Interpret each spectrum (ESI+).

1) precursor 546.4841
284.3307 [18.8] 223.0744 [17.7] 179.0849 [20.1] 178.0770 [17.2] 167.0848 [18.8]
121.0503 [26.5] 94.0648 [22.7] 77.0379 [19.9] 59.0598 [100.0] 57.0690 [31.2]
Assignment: Fragments with one fitting formula: 94.0648 C6H8N+. No confident formula. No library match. Retention 19.5 min.

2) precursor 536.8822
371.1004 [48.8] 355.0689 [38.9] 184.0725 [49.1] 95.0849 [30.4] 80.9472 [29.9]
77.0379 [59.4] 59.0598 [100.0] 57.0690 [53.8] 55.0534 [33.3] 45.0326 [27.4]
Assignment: No confident formula. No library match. Retention 19.5 min.

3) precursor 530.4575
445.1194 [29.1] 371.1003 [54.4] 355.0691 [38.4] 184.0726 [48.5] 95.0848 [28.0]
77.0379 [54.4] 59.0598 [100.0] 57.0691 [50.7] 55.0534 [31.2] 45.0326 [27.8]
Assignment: No confident formula. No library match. Retention 19.5 min.

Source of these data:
Study organism: Water
Study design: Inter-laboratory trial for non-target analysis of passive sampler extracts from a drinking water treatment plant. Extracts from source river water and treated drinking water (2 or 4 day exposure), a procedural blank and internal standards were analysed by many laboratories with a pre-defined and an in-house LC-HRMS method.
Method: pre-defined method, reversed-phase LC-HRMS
Material: river water passive sampler extract
Keywords: Network
